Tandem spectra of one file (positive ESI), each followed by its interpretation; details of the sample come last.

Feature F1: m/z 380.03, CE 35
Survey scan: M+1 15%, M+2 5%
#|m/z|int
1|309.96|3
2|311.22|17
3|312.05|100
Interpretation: Likely inorganic or metal-containing ion. This scan alone may not settle the call. Estimated probability 0.78. Eluted at 25.6 min.

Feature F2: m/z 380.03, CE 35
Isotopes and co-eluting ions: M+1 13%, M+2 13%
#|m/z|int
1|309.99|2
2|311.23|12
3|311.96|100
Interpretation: Likely inorganic or metal-containing ion. Estimated probability 0.80. Eluted at 25.5 min.

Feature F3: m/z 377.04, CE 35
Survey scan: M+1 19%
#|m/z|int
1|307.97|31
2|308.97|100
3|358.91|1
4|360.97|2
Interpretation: Likely inorganic or metal-containing ion. Estimated probability 0.65. Eluted at 24.5 min.

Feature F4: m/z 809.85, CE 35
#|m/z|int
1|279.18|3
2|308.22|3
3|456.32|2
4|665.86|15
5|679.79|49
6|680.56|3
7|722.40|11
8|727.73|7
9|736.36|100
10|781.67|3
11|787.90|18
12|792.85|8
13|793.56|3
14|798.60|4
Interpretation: Likely multiply charged ion. Another ion of the same compound would help confirm this. Estimated probability 0.90. The spectrum may be mixed. Eluted at 23.4 min.

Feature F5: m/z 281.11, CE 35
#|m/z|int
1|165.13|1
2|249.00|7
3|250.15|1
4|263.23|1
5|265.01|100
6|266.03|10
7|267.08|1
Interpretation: Ion formula probably C17H17N2S+. This scan alone may not settle the call. Eluted at 26.1 min.

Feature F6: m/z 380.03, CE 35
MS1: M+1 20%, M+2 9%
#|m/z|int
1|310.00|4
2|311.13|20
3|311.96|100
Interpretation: Likely inorganic or metal-containing ion. This scan alone may not settle the call. Estimated probability 0.78. Eluted at 25.7 min.

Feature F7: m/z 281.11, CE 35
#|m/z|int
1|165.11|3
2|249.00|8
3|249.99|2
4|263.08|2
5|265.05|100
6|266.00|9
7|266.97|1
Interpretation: Ion formula probably C17H17N2S+. This scan alone may not settle the call. Eluted at 26.1 min.

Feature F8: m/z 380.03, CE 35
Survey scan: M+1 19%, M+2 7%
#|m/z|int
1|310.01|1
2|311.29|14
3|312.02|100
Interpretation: Likely inorganic or metal-containing ion. This scan alone may not settle the call. Estimated probability 0.78. Eluted at 26.2 min.

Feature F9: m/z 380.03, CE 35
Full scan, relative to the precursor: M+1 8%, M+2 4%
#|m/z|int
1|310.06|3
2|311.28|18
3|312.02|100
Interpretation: Likely inorganic or metal-containing ion. This scan alone may not settle the call. Estimated probability 0.78. Eluted at 26.0 min.

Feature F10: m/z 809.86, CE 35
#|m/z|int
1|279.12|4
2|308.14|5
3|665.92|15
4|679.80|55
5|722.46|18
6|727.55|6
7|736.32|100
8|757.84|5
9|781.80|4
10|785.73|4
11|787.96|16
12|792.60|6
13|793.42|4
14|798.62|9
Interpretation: Likely multiply charged ion. Another ion of the same compound would help confirm this. Estimated probability 0.90. The spectrum may be mixed. Eluted at 23.3 min.

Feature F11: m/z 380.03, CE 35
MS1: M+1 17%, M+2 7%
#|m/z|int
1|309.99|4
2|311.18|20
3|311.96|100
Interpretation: Likely inorganic or metal-containing ion. Estimated probability 0.80. Eluted at 26.1 min.

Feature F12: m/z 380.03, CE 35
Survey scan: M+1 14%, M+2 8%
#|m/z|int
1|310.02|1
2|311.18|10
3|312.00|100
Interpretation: Likely inorganic or metal-containing ion. This scan alone may not settle the call. Estimated probability 0.78. Eluted at 25.4 min.

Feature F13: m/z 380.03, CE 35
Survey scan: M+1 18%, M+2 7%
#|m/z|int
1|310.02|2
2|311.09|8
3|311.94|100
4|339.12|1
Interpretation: Likely inorganic or metal-containing ion. Estimated probability 0.80. Eluted at 27.4 min.

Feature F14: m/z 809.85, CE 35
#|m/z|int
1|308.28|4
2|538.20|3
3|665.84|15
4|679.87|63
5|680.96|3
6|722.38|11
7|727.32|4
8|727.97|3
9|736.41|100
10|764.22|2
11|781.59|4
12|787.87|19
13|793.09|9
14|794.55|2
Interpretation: Likely multiply charged ion. Another ion of the same compound would help confirm this. Estimated probability 0.90. The spectrum may be mixed. Eluted at 23.5 min.

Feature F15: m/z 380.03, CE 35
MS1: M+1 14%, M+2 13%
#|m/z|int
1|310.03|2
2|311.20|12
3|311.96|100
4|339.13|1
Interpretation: Likely inorganic or metal-containing ion. This scan alone may not settle the call. Estimated probability 0.78. Eluted at 27.3 min.

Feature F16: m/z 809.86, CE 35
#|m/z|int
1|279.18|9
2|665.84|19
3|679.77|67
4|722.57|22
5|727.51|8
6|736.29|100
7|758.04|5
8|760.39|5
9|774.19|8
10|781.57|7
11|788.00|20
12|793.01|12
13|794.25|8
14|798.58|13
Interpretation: Likely multiply charged ion. Another ion of the same compound would help confirm this. Estimated probability 0.90. The spectrum may be mixed. Eluted at 23.3 min.

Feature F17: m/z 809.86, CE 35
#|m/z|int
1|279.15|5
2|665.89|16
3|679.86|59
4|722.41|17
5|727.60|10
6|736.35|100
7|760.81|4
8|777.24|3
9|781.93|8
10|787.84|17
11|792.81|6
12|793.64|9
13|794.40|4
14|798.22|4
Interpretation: Likely multiply charged ion. Another ion of the same compound would help confirm this. Estimated probability 0.90. The spectrum may be mixed. Eluted at 23.4 min.

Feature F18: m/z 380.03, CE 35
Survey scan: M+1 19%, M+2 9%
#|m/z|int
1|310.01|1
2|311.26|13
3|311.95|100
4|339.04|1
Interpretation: Likely inorganic or metal-containing ion. Estimated probability 0.65. Eluted at 27.0 min.

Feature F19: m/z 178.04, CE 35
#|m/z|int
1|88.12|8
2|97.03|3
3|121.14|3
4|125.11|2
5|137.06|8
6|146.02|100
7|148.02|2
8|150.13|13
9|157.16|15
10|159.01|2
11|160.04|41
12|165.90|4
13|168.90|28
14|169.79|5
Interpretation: Ion formula probably C6H12NOS2+. Another ion of the same compound would help confirm this. Eluted at 23.3 min.

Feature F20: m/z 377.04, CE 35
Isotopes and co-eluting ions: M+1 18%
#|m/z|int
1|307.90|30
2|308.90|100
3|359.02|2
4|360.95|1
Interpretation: Likely inorganic or metal-containing ion. Estimated probability 0.65. Eluted at 23.8 min.

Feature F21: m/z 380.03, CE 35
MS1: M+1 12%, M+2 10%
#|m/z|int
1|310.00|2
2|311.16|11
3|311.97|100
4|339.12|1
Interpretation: Likely inorganic or metal-containing ion. This scan alone may not settle the call. Estimated probability 0.78. Eluted at 27.6 min.

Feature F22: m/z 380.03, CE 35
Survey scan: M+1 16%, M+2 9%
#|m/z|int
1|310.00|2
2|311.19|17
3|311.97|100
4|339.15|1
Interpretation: Likely inorganic or metal-containing ion. This scan alone may not settle the call. Estimated probability 0.78. Eluted at 26.0 min.

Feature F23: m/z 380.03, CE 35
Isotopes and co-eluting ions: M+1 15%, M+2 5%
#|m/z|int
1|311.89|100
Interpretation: Likely inorganic or metal-containing ion. This scan alone may not settle the call. Estimated probability 0.78. Eluted at 26.2 min.

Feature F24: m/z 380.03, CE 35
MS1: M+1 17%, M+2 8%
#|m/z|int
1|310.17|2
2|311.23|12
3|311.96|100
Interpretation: Likely inorganic or metal-containing ion. This scan alone may not settle the call. Estimated probability 0.78. Eluted at 26.3 min.

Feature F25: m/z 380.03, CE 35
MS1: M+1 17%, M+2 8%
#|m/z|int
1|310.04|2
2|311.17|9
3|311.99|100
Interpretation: Likely inorganic or metal-containing ion. This scan alone may not settle the call. Estimated probability 0.78. Eluted at 25.5 min.

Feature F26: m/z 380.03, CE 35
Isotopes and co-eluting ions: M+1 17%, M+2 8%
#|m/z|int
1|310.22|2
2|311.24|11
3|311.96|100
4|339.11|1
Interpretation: Likely inorganic or metal-containing ion. This scan alone may not settle the call. Estimated probability 0.78. Eluted at 27.6 min.

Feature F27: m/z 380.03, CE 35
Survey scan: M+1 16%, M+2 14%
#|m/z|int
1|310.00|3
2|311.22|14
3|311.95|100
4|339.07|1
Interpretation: Likely inorganic or metal-containing ion. This scan alone may not settle the call. Estimated probability 0.78. Eluted at 25.9 min.

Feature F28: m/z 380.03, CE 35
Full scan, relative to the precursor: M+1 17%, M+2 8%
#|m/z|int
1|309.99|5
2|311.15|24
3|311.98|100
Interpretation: Likely inorganic or metal-containing ion. Estimated probability 0.80. Eluted at 26.1 min.

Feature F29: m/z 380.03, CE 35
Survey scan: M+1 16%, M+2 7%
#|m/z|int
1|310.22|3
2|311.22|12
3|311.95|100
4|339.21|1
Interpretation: Likely inorganic or metal-containing ion. Estimated probability 0.65. Eluted at 26.4 min.

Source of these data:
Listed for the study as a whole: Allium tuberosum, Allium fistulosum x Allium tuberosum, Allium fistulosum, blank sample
Instrument: LTQ-FT (Thermo Fisher Scientific)
Sample: cultivar: Kinumidori; tissue: leaf; organism: Allium tuberosum
Title: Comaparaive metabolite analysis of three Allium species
